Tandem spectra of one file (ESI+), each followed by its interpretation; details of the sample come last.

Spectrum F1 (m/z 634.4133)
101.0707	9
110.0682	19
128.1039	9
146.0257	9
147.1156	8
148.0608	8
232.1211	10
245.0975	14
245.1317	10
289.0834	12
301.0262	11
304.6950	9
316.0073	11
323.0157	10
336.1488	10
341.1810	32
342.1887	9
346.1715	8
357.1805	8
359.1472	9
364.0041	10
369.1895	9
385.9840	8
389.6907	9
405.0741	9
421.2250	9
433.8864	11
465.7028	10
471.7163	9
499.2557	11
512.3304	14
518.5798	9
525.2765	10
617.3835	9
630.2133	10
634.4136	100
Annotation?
Losses from the precursor: NH3 to 617.3835. Small ions: 101.0707 C4H9N2O+. Retention time: 3.5 min.

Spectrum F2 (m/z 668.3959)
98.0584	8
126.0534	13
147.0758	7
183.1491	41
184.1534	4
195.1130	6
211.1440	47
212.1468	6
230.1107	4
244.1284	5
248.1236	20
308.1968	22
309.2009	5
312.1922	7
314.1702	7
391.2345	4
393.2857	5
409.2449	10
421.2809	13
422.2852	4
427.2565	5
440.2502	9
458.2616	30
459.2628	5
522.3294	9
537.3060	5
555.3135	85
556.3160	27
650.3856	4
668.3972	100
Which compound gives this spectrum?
[M+H]+ of C31H53N7O9; a weak lead is CCC(C)C(N)C(=O)N1CCCC1C(=O)N1CCCC1C(=O)NC(CC(C)C)C(=O)NC(C(=O)NC(CCC(N)=O)C(=O)O)C(C)O or something close to it. Likely class: Polypeptides. Estimated probability 0.52. Retention time: 4.5 min.
Possible structures for C31H53N7O9 [M+H]+ (probability): 37% CCC(C)C(N)C(=O)N1CCCC1C(=O)N1CCCC1C(=O)NC(CC(C)C)C(=O)NC(C(=O)NC(CCC(N)=O)C(=O)O)C(C)O | 3% CCC(C)C(N)C(=O)N1CCCC1C(=O)N1CCCC1C(=O)NC(C(=O)NC(C(=O)NC(CCC(N)=O)C(=O)O)C(C)O)C(C)CC (in silico) | 60% something else
Fragment ions: 98.0584 = C5H8NO+ | 126.0534 = C6H8NO2+ | 147.0758 = C5H11N2O3+ | 183.1491 = C10H19N2O+ | 391.2345 = C20H31N4O4+ | 409.2449 = C20H33N4O5+ | 421.2809 = C22H37N4O4+ | 650.3856 = C31H52N7O8+ | 668.3972 = precursor

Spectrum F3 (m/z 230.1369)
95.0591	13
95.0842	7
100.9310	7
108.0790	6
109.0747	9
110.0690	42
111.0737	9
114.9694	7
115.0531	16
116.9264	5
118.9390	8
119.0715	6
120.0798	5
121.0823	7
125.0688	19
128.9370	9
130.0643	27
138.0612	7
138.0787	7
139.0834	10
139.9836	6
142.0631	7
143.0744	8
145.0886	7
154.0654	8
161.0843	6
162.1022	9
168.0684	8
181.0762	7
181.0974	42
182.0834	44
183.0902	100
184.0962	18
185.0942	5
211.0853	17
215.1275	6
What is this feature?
Not annotated. Retention time: 3.6 min.

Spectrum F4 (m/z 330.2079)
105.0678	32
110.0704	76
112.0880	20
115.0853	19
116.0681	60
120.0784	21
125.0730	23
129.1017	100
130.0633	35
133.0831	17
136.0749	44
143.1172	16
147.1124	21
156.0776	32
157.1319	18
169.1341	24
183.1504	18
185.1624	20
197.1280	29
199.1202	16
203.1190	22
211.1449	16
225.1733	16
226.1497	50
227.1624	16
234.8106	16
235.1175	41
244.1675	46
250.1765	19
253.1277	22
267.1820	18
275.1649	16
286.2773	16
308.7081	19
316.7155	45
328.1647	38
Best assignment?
Small ions: 116.0681 C5H10NO2+, 115.0853 C5H11N2O+. Retention time: 4.1 min.

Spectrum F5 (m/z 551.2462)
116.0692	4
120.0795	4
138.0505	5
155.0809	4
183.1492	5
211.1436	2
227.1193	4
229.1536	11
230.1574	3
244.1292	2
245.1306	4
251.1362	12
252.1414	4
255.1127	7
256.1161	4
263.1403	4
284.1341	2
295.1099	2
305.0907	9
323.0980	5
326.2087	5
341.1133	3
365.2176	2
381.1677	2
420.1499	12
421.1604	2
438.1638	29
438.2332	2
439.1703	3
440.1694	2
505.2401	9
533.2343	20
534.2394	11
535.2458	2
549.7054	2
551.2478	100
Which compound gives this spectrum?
Losses from the precursor: H2O to 533.2343, CH2O2 to 505.2401. Small ions: 116.0692 C5H10NO2+. Tentative formulas, best first: C29H35N4O7+ (100% of fragment height). Retention time: 6.5 min.

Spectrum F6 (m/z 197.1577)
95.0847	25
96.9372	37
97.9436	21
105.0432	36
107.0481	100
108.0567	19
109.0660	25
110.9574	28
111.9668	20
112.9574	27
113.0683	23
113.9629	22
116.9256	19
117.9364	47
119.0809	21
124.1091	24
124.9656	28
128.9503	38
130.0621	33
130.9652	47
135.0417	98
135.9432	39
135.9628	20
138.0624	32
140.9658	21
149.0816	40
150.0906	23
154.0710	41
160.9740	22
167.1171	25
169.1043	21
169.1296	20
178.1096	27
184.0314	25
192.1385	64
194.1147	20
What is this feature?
No confident match or formula. Retention time: 7.0 min.

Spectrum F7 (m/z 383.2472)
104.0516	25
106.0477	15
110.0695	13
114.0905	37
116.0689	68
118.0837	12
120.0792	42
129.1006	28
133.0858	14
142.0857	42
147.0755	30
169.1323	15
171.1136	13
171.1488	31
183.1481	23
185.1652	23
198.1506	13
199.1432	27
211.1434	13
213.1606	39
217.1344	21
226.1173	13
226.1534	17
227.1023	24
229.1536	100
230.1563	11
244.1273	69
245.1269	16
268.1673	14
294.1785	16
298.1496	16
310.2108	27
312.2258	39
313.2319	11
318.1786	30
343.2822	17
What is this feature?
Small ions: 118.0837 C5H12NO2+, 116.0689 C5H10NO2+, 106.0477 C3H8NO3+. Retention time: 5.5 min.

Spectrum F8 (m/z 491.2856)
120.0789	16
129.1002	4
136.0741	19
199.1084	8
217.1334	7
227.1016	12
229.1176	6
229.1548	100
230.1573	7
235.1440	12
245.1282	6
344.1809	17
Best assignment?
Tentative composition C25H39N4O6+. Estimated probability 0.57. Retention time: 4.7 min.
Fragment ions: 120.0789 = C8H10N+ | 129.1002 = C6H13N2O+ | 136.0741 = C8H10NO+ | 217.1334 = C13H17N2O+ | 227.1016 = C10H15N2O4+

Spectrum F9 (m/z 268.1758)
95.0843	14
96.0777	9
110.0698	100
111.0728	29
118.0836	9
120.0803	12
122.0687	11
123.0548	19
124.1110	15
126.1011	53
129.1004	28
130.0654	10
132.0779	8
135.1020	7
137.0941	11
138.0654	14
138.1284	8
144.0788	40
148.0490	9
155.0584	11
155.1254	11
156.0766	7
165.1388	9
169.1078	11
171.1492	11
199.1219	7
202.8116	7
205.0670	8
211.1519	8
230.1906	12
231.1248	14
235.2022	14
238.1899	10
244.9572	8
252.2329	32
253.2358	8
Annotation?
Small ions: 165.1388 C10H17N2+, 118.0836 C5H12NO2+. Tentative formulas, best first: C12H22N5O2+ (68% of fragment height). Retention time: 3.4 min.

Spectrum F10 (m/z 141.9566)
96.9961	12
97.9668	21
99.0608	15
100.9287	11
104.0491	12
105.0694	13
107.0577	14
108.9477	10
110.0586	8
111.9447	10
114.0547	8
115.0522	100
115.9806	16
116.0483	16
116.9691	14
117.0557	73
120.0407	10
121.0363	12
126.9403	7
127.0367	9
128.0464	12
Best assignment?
Losses from the precursor: CO2 to 97.9668. Retention time: 1.6 min.

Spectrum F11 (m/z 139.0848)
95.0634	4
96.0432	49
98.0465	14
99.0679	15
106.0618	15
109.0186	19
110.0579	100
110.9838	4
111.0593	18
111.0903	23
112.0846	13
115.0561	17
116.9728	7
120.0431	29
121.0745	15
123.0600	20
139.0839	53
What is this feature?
Losses from the precursor: H2O to 121.0745, CO to 111.0903. Tentative formulas, best first: C7H11N2O+ (48% of fragment height). Assuming C7H11N2O+: fragments: 121.0745 C7H9N2+, 111.0903 C6H11N2+, 110.0579 C6H8NO+, 96.0432 C5H6NO+. Retention time: 6.9 min.

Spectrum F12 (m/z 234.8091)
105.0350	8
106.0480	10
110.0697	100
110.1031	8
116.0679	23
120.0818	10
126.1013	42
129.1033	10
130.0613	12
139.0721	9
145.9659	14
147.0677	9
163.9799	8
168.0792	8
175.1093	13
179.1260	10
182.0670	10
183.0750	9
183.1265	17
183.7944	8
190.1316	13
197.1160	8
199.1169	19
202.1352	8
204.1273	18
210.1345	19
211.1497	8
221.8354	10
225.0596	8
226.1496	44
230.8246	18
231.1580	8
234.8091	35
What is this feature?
Unassigned. Retention time: 4.1 min.

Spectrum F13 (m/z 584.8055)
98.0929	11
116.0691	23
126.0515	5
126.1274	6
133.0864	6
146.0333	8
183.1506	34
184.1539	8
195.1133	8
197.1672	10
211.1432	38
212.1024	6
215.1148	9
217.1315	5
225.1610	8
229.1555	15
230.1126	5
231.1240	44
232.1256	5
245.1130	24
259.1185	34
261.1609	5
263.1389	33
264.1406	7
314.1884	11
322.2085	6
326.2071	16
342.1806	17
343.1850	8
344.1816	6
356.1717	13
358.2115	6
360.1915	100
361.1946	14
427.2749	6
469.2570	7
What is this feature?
Small ions: 126.1274 C8H16N+, 116.0691 C5H10NO2+. Retention time: 6.7 min.

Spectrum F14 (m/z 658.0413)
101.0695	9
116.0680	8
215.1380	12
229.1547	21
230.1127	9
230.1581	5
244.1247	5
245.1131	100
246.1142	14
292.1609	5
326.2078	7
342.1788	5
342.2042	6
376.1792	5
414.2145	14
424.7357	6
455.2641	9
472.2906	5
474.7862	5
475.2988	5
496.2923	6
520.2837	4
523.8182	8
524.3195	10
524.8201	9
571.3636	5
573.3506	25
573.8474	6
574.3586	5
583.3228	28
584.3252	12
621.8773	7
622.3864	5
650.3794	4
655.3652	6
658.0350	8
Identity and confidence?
Small ions: 116.0680 C5H10NO2+, 101.0695 C4H9N2O+. Retention time: 6.7 min.

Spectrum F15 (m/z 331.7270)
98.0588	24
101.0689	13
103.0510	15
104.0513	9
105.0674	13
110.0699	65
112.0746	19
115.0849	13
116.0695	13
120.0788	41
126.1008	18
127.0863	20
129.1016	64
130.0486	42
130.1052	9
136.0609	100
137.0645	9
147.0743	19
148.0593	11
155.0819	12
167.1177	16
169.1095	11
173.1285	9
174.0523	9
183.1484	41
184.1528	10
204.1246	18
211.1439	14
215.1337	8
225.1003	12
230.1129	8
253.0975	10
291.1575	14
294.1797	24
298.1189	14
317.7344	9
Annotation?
Small ions: 116.0695 C5H10NO2+, 115.0849 C5H11N2O+, 101.0689 C4H9N2O+. Retention time: 4.3 min.

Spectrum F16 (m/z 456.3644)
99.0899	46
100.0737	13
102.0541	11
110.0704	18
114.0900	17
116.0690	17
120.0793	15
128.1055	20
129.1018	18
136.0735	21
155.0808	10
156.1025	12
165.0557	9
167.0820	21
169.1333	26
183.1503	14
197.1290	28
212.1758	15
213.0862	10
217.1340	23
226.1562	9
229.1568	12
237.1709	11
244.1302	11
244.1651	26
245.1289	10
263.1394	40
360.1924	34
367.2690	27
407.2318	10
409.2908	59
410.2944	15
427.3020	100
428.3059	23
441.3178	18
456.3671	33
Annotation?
Small ions: 116.0690 C5H10NO2+, 102.0541 C4H8NO2+, 99.0899 C5H11N2+. Retention time: 4.9 min.

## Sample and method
Source: Photorhabdus
Instrument: impact
Preparation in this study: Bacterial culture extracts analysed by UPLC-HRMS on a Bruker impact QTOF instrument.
Data set: Xenorhabdus Photorhabdus GoetheUni
Tags: Xenorhabdus, Photorhabus
